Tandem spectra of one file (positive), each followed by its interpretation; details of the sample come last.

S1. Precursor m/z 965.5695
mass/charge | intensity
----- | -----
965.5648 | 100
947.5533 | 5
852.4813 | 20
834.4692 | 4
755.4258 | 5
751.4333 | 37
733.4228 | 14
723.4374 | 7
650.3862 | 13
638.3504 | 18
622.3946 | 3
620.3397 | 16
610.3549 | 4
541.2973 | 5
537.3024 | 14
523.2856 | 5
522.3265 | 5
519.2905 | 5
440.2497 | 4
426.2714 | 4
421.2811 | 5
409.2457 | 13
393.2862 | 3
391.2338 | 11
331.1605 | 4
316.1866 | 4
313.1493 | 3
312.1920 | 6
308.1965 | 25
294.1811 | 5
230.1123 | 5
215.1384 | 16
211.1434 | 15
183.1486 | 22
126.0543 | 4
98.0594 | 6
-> Main product ions: 852.4813 C39H66N9O12+, 308.1965 C16H26N3O3+, 215.1384 C10H19N2O3+, 183.1486 C10H19N2O+. Ion C45H77N10O13+, likely [M+H]+ of C45H76N10O13; structure open. Likely class: Polypeptides. (p = 0.84). Retention 265 s.
Ranked candidates for C45H76N10O13 [M+H]+: CCC(C)C(N)C(=O)N1CCCC1C(=O)N1CCCC1C(=O)NC(CC(C)C)C(=O)NC(C(=O)NC(CCC(N)=O)C(=O)NC(C(=O)N1CCCC1C(=O)NC(C(=O)O)C(C)C)C(C)O)C(C)O (0.51); other (0.49)

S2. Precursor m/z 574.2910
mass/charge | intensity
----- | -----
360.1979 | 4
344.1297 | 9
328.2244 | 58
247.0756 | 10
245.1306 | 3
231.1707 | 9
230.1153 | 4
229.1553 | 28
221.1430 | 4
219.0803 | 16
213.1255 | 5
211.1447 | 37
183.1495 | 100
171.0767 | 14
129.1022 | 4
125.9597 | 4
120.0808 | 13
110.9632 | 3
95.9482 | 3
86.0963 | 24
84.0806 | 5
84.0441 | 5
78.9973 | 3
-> By mass alone: 171.0767 C7H11N2O3+, 120.0808 C8H10N+, 86.0963 C5H12N+, 84.0441 C4H6NO+. Retention 265 s.

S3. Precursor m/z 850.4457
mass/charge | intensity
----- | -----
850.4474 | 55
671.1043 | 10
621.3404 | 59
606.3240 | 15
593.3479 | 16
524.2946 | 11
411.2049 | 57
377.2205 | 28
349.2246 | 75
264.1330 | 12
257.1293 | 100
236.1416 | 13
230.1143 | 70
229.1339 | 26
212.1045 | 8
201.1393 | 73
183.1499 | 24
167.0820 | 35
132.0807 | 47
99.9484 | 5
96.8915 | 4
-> Fragment formulas: 377.2205 C20H25N8+, 257.1293 C15H17N2O2+, 229.1339 C14H17N2O+, 201.1393 C13H17N2+, 167.0820 C8H11N2O2+, 132.0807 C9H10N+. Tentative composition C42H60N9O10+. (p = 0.59). Retention 272 s.

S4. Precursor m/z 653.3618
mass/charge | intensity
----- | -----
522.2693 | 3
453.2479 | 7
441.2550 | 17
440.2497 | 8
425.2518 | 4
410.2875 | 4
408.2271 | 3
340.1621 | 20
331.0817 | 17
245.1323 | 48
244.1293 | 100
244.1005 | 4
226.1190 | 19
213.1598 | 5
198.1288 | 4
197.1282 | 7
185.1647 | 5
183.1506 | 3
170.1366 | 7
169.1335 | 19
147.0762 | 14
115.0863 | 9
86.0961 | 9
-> Fragments: 340.1621 C14H22N5O5+, 244.1293 C10H18N3O4+, 226.1190 C10H16N3O3+, 169.1335 C9H17N2O+. Tentative composition C29H49N8O9+. (p = 0.56). Retention 277 s.

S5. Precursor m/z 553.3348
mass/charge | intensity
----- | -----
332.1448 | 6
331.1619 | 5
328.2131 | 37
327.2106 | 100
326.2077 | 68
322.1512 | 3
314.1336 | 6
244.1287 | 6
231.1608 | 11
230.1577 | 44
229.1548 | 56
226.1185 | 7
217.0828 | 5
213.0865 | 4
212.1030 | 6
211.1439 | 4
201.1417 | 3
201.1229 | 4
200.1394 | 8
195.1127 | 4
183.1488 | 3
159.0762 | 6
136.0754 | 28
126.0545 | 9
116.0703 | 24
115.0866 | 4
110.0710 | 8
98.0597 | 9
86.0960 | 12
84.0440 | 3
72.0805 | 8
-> [M+H]+ of C26H44N6O7; a weak lead is CCC(C)C(NC(=O)C(N)CC(N)=O)C(=O)N1CCCC1C(=O)N1CCCC1C(=O)NC(CC(C)C)C(=O)O or something close to it. Likely class: Polypeptides. A better scan would help confirm this. (p = 0.51). Retention 279 s.
Ranked candidates for C26H44N6O7 [M+H]+: CCC(C)C(NC(=O)C(N)CC(N)=O)C(=O)N1CCCC1C(=O)N1CCCC1C(=O)NC(CC(C)C)C(=O)O (0.28); CCC(C)C(NC(=O)C1CCCN1C(=O)C1CCCN1C(=O)C(NC(=O)C(N)CC(N)=O)C(C)CC)C(=O)O (in silico) (0.08); other (0.64)

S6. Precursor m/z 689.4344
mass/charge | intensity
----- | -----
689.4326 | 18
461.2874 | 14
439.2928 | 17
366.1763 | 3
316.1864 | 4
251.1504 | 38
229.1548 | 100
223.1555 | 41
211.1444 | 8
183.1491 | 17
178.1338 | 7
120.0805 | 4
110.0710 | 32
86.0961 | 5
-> [M+H]+ of C34H56N8O7; a weak lead is CC(C)CC(NC(=O)C1CCCN1C(=O)C(CC(C)C)NC(=O)C1CCCN1C(=O)C(CC(C)C)NC(=O)C(N)Cc1cnc[nH]1)C(=O)O or something close to it. (p = 0.51). Retention 282 s.
Ranked candidates for C34H56N8O7 [M+H]+: CC(C)CC(NC(=O)C1CCCN1C(=O)C(CC(C)C)NC(=O)C1CCCN1C(=O)C(CC(C)C)NC(=O)C(N)Cc1cnc[nH]1)C(=O)O (0.31); CC(C)CC(N)C(=O)NC(Cc1cnc[nH]1)C(=O)NC(CC(C)C)C(=O)N1CCCC1C(=O)NC(CC(C)C)C(=O)N1CCCC1C(=O)O (0.04); other (0.65)

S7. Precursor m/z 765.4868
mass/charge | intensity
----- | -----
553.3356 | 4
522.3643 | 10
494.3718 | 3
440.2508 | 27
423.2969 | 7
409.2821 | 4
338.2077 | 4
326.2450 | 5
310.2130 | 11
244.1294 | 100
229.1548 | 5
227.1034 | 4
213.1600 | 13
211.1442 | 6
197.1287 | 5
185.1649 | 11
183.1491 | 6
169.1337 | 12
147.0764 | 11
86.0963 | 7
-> Fragment formulas: 440.2508 C20H34N5O6+, 213.1600 C11H21N2O2+, 185.1649 C10H21N2O+, 169.1337 C9H17N2O+. Ion C37H65N8O9+, likely [M+H]+ of C37H64N8O9; structure open. (p = 0.76). Retention 282 s.

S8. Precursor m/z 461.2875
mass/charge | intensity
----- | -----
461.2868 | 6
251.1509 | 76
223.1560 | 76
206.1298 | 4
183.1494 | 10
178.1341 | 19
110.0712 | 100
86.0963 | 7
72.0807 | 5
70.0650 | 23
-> Formula candidates: C23H37N6O4+ 0.11. By mass alone: 110.0712 C5H8N3+, 86.0963 C5H12N+, 70.0650 C4H8N+. Retention 283 s.

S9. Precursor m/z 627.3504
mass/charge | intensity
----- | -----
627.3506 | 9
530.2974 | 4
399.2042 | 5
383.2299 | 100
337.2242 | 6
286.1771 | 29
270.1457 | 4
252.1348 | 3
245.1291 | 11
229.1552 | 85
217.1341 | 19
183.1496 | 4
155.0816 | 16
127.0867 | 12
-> Peaks explained: 229.1552 C11H21N2O3+, 217.1341 C13H17N2O+, 155.0816 C7H11N2O2+. [M+H]+ of C32H46N6O7; probably Isoleucine, L-prolyl-phenylalanyl-prolylglycyl-prolyl-, CCC(C)C(NC(=O)C1CCCN1C(=O)CNC(=O)C1CCCN1C(=O)C(Cc1ccccc1)NC(=O)C1CCCN1)C(=O)O or a near isomer. Likely class: Polypeptides. (p = 0.72). Retention 285 s.
Ranked candidates for C32H46N6O7 [M+H]+: Isoleucine, L-prolyl-phenylalanyl-prolylglycyl-prolyl-, CCC(C)C(NC(=O)C1CCCN1C(=O)CNC(=O)C1CCCN1C(=O)C(Cc1ccccc1)NC(=O)C1CCCN1)C(=O)O (0.72); CC(C)CC(NC(=O)C1CCCN1C(=O)CNC(=O)C1CCCN1C(=O)C(Cc1ccccc1)NC(=O)C1CCCN1)C(=O)O (in silico) (0.03); other (0.25)

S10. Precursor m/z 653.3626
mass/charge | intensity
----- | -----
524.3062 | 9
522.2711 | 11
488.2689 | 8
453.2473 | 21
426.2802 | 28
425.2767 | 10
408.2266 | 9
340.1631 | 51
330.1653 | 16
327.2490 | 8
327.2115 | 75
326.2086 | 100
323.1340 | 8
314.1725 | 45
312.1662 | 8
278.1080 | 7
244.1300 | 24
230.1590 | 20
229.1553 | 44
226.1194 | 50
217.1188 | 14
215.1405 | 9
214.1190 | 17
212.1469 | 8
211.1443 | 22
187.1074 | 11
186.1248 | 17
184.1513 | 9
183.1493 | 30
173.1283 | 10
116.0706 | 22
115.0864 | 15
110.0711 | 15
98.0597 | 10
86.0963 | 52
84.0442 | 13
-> Ion C29H49N8O9+, likely [M+H]+ of C29H48N8O9; structure open. A better scan would help confirm this. (p = 0.83). Retention 289 s.

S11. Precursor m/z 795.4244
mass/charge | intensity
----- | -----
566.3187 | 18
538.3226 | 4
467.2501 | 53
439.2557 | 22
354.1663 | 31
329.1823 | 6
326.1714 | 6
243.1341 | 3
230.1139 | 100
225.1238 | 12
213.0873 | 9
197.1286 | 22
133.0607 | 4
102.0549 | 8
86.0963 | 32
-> Ion C36H59N8O12+, likely [M+H]+ of C36H58N8O12; structure open. (p = 0.76). Retention 297 s.
Ranked candidates for C36H58N8O12 [M+H]+: CCC(C)C(NC(=O)C(CCC(=O)O)NC(=O)C(CC(C)C)NC(=O)C1CCC(=O)N1)C(=O)NC(C(=O)N1CCCC1C(=O)NC(CC(N)=O)C(=O)O)C(C)C (in silico) (0.08); CCC(C)C(NC(=O)C1CCC(=O)N1)C(=O)NC(CCC(=O)O)C(=O)NC(C(=O)NC(C(=O)N1CCCC1C(=O)NC(CC(N)=O)C(=O)O)C(C)C)C(C)CC (in silico) (0.03); other (0.89)

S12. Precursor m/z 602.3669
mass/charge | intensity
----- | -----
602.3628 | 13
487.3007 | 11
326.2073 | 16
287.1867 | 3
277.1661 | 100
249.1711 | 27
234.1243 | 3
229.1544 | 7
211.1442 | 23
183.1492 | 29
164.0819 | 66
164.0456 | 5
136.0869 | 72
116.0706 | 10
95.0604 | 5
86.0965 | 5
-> By mass alone: 136.0869 C7H10N3+, 116.0706 C5H10NO2+. Retention 297 s.

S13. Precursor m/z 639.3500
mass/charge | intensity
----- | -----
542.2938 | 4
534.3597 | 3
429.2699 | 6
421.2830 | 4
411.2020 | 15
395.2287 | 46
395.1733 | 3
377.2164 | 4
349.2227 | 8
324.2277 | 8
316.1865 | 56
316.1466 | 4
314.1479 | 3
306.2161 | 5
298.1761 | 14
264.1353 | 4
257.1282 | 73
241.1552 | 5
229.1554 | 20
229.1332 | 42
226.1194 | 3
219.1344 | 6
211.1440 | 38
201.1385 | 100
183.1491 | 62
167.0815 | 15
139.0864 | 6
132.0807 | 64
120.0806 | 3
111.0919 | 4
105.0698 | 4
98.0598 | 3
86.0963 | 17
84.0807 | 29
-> Ion C33H47N6O7+, likely [M+H]+ of C33H46N6O7; structure open. A better scan would help confirm this. (p = 0.86). Retention 299 s.

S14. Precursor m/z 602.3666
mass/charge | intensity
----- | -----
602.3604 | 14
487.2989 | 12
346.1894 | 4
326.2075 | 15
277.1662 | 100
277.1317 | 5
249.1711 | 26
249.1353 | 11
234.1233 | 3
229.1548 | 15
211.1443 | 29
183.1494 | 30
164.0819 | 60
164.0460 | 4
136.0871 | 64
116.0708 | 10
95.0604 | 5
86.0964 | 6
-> By mass alone: 136.0871 C7H10N3+, 116.0708 C5H10NO2+, 86.0964 C5H12N+. Retention 301 s.

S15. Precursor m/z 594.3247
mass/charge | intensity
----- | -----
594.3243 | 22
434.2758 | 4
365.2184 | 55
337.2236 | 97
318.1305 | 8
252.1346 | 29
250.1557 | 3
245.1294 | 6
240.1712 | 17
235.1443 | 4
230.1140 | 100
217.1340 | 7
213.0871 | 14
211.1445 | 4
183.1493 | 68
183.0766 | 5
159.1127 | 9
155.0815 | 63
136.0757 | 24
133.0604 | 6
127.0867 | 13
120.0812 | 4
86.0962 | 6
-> Main product ions: 337.2236 C17H29N4O3+, 183.1493 C10H19N2O+, 155.0815 C7H11N2O2+. [M+H]+ of C27H43N7O8; a weak lead is CCC(C)C(NC(=O)C1CCCN1C(=O)CNC(=O)C1CCCN1)C(=O)N1CCCC1C(=O)NC(CC(N)=O)C(=O)O or something close to it. (p = 0.52). Retention 305 s.
Ranked candidates for C27H43N7O8 [M+H]+: CCC(C)C(NC(=O)C1CCCN1C(=O)CNC(=O)C1CCCN1)C(=O)N1CCCC1C(=O)NC(CC(N)=O)C(=O)O (0.40); CC(C)CC(NC(=O)C1CCCN1C(=O)CNC(=O)C1CCCN1)C(=O)N1CCCC1C(=O)NC(CC(N)=O)C(=O)O (in silico) (0.04); other (0.56)

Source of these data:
Organism: Escherichia coli
MS platform: Orbitrap ID-X
Run details: method: Orbitrap ID-X LC-MS/MS; medium: LB; extract: methanol pellet extraction
Project: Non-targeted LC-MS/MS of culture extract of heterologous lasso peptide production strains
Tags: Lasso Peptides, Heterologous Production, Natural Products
